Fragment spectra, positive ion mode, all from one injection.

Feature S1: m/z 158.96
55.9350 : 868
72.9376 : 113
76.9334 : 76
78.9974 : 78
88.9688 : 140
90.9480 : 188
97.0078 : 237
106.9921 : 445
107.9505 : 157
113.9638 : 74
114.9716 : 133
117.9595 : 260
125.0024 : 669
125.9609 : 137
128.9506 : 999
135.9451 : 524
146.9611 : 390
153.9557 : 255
Likely inorganic or metal-containing ion. RT 208 s.

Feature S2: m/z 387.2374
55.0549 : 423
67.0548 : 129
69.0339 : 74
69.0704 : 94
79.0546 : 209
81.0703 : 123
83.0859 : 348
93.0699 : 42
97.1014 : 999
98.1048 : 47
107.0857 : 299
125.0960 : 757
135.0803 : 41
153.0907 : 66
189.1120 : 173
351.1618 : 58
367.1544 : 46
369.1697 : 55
Low-mass fragments fit 125.0960 C8H13O+, 107.0857 C8H11+, 97.1014 C7H13+, 83.0859 C6H11+, 81.0703 C6H9+, 79.0546 C6H7+, 69.0704 C5H9+, 69.0339 C4H5O+, 67.0548 C5H7+, 55.0549 C4H7+. Formula: undetermined. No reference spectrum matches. RT 209 s.

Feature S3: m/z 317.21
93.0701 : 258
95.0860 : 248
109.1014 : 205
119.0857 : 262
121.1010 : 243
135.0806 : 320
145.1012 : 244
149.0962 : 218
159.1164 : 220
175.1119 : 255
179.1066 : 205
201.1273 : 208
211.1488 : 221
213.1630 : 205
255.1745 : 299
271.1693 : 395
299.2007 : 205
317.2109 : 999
Low-mass fragments fit 149.0962 C10H13O+, 135.0806 C9H11O+, 119.0857 C9H11+, 109.1014 C8H13+, 95.0860 C7H11+, 93.0701 C7H9+. Formula: undetermined. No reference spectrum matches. RT 207 s.

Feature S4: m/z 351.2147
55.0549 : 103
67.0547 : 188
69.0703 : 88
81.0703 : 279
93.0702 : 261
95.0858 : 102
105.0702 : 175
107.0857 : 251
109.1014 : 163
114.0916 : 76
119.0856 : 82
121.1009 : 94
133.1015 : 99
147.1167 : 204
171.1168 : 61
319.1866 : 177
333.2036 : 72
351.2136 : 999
Low-mass fragments fit 171.1168 C13H15+, 119.0856 C9H11+, 114.0916 C6H12NO+, 109.1014 C8H13+, 107.0857 C8H11+, 105.0702 C8H9+, 95.0858 C7H11+, 93.0702 C7H9+, 81.0703 C6H9+, 69.0703 C5H9+, 67.0547 C5H7+, 55.0549 C4H7+. Formula: undetermined. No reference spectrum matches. RT 207 s.

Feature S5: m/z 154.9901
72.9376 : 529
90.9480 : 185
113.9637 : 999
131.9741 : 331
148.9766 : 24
Likely inorganic or metal-containing ion. RT 209 s.

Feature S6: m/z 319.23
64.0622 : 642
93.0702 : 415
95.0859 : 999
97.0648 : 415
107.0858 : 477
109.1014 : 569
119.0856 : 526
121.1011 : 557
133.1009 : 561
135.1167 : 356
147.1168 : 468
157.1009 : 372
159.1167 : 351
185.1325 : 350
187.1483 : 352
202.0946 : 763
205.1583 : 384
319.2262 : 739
Low-mass fragments fit 119.0856 C9H11+, 109.1014 C8H13+, 107.0858 C8H11+, 97.0648 C6H9O+, 95.0859 C7H11+, 93.0702 C7H9+. Formula: undetermined. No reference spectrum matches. RT 210 s.

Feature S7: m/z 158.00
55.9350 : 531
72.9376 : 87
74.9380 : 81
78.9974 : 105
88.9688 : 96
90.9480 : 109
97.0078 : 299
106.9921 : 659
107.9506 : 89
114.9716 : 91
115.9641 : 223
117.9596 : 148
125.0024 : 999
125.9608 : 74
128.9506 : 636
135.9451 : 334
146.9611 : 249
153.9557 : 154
Likely inorganic or metal-containing ion. RT 208 s.

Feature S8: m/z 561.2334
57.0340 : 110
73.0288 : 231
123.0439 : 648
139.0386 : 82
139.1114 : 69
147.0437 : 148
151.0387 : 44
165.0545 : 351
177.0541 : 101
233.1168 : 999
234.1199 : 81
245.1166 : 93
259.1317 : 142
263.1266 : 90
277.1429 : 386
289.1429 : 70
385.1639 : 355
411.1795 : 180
Low-mass fragments fit 123.0439 C7H7O2+, 73.0288 C3H5O2+, 57.0340 C3H5O+. Formula: undetermined. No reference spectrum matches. RT 208 s.

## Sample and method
Organism: Euphorbiaceae
Acquired on: Q-Exactive Plus
Preparation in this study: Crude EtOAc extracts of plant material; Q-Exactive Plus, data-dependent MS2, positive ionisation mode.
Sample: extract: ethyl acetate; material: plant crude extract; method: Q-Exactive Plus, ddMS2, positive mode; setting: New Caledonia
Dataset: New Caledonian Euphorbiaceae part1
Keywords: euphorbiaceae, new-caledonia
